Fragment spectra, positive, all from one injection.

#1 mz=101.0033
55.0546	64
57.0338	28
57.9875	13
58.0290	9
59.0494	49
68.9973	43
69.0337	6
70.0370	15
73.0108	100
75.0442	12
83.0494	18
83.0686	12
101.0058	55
Composition C2H6NaOS+; not identified further. This ion alone may not settle the call. Elutes at 9.7 min.

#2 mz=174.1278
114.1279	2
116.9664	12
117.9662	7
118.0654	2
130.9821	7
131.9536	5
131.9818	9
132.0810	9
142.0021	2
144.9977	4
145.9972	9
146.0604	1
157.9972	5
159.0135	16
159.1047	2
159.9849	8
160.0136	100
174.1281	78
Best ion formula, uncertain: C12H16N+. This ion alone may not settle the call. Some main peaks are unassigned, so the spectrum may be mixed. Elutes at 9.6 min.

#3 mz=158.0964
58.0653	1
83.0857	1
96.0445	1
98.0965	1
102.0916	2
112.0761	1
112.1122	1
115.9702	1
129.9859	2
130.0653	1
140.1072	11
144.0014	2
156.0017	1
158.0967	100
Best ion formula, uncertain: C11H12N+. This scan alone may not settle the call. Elutes at 9.9 min.

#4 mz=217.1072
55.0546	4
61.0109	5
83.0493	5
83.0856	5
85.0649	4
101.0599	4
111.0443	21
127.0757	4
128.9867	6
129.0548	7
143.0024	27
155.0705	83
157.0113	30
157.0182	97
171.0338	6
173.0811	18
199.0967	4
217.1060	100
Small ions: 173.0811 C8H13O4+, 155.0705 C8H11O3+, 129.0548 C6H9O3+, 111.0443 C6H7O2+, 83.0493 C5H7O+. Elutes at 9.9 min.

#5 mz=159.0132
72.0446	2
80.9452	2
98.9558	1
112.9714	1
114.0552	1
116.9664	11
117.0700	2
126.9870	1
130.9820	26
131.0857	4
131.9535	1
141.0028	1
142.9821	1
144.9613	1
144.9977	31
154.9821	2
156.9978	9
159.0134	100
Precursor loses C2H4 to 130.9820, C3H6 to 116.9664. Elutes at 9.8 min.

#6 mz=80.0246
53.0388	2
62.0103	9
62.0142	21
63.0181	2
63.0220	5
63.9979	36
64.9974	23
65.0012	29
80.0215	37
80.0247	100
Composition C2H7OS+; not identified further. What was isolated is the M+1 isotope of that ion. Elutes at 9.8 min.

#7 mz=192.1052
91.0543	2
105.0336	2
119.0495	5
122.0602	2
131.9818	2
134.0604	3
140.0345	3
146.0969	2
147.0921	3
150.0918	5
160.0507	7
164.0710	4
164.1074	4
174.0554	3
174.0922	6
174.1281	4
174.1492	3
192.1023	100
Not annotated. Elutes at 9.9 min.

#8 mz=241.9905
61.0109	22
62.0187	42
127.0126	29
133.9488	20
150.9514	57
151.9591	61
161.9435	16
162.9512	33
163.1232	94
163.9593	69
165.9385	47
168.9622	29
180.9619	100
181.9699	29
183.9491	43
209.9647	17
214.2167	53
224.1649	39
Reads as inorganic or metal-containing ion. Estimated probability 0.80. Elutes at 9.8 min.

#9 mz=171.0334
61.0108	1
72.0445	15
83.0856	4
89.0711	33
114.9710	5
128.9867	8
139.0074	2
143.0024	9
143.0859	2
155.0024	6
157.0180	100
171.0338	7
Probably not a sample metabolite as such: calcium adduct ion, CaC7H10NNa+. Estimated probability 0.72. Elutes at 10.0 min.

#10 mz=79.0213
61.0109	22	C2H5S+
62.0187	5
62.9901	2
63.9979	65
79.0213	100	C2H7OS+ (precursor)
C2H6OS, seen as [M+H]+; assigned to Dimethyl sulfoxide, C[S+](C)[O-]. Estimated probability 0.90. Elutes at 9.8 min.
Structure candidates for C2H6OS [M+H]+, most likely first: Dimethyl sulfoxide, C[S+](C)[O-] 90%; other 10%

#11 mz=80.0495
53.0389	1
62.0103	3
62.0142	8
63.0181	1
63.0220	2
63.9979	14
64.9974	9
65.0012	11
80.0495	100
Best ion formula, uncertain: C5H6N+. Elutes at 9.7 min.

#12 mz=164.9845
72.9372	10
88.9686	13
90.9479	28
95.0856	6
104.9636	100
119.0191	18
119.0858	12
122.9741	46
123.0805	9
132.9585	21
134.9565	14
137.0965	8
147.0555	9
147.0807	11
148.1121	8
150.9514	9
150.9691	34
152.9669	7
Reads as inorganic or metal-containing ion. Estimated probability 0.80. Elutes at 9.7 min.

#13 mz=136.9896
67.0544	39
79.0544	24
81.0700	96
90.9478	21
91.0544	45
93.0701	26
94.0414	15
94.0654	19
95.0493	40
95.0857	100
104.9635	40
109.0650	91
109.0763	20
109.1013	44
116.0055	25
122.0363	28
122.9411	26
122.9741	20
Precursor loses CH4O to 104.9635, C2H6O to 90.9478. Elutes at 9.9 min.

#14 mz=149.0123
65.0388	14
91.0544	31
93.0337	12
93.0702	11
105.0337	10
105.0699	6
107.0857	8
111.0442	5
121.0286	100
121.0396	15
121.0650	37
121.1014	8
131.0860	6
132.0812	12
No confident match or formula. Elutes at 9.7 min.

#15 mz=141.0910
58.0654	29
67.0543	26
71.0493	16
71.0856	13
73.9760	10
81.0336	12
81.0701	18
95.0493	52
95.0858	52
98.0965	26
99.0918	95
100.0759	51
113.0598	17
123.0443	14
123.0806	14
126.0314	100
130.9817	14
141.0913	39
Composition C8H13O2+; not identified further. Elutes at 10.0 min.

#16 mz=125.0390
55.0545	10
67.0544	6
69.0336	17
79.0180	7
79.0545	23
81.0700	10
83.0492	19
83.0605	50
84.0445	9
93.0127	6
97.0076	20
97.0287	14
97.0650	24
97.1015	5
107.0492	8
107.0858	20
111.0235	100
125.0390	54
Precursor loses C2H4 to 97.0076. Elutes at 9.8 min.

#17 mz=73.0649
53.0025	1
53.0389	4
55.0546	100	C4H7+
58.0417	3
73.0649	53	C4H9O+ (precursor)
Likely formula C4H8O ([M+H]+, ion C4H9O+). Class: Organooxygen compounds. Estimated probability 0.95. Elutes at 9.7 min.
Structure candidates for C4H8O [M+H]+, most likely first: Butanone, CCC(C)=O 47%; 2-methylpropanal, CC(C)C=O 11%; other 42%

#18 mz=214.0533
61.0109	1
108.0446	6	C6H6NO+
109.0525	1
110.0603	6	C6H8NO+
137.9546	1
139.0089	2
154.0324	100	C7H8NOS+
196.0431	19	C9H10NO2S+
197.0509	1
199.0301	1
214.0535	30	C9H12NO3S+ (precursor)
Tentatively N-(4-hydroxy-3-methylsulfinylphenyl)acetamide, CC(=O)Nc1ccc(O)c(S(C)=O)c1 (C9H11NO3S, [M+H]+). Estimated probability 0.66. Elutes at 9.6 min.
Structure candidates for C9H11NO3S [M+H]+, most likely first: N-(4-hydroxy-3-methylsulfinylphenyl)acetamide, CC(=O)Nc1ccc(O)c(S(C)=O)c1 66%; other 34%

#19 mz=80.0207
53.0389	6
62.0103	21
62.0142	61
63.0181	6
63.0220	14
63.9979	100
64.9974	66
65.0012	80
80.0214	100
Precursor loses H2O to 62.0103. Elutes at 9.7 min.

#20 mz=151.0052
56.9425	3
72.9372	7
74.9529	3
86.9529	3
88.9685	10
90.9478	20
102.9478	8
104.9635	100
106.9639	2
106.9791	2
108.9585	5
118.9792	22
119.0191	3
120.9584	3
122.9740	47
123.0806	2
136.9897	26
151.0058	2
Reads as inorganic or metal-containing ion. Estimated probability 0.80. Elutes at 10.0 min.

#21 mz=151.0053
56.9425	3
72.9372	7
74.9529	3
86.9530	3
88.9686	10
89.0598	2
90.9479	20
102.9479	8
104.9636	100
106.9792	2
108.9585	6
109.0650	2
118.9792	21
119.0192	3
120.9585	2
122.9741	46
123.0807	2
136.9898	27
Reads as inorganic or metal-containing ion. Estimated probability 0.80. Elutes at 9.6 min.

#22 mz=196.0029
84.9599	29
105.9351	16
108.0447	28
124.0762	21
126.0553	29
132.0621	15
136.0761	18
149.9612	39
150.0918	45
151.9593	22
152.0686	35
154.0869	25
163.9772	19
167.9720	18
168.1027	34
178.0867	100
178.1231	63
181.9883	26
Probably not a sample metabolite as such: iron adduct ion, FeC4H12O5+. This scan alone may not settle the call. Estimated probability 0.95. Elutes at 9.9 min.

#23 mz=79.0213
61.0109	21	C2H5S+
62.0187	5
62.9901	2
63.9979	63
79.0213	100	C2H7OS+ (precursor)
C2H6OS, seen as [M+H]+; assigned to Dimethyl sulfoxide, C[S+](C)[O-]. Estimated probability 0.90. Elutes at 10.0 min.
Structure candidates for C2H6OS [M+H]+, most likely first: Dimethyl sulfoxide, C[S+](C)[O-] 90%; other 10%

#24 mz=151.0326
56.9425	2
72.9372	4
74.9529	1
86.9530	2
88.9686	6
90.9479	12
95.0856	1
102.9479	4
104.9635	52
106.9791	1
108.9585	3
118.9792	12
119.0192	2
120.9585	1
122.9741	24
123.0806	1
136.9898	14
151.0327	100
Reads as inorganic or metal-containing ion. Estimated probability 0.80. Elutes at 9.9 min.

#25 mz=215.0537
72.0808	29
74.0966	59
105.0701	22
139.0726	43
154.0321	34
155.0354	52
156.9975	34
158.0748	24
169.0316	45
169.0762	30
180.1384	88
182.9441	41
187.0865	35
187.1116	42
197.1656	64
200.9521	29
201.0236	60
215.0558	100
Unassigned. Elutes at 9.8 min.

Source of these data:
Instrument: Q Exactive HF
Sample: setting: river, Luxembourg monitoring; material: river surface water; extract: solid-phase extraction (HLB disk), acetonitrile/water 10:90; method: LC-HRMS Q Exactive HF, positive mode
Data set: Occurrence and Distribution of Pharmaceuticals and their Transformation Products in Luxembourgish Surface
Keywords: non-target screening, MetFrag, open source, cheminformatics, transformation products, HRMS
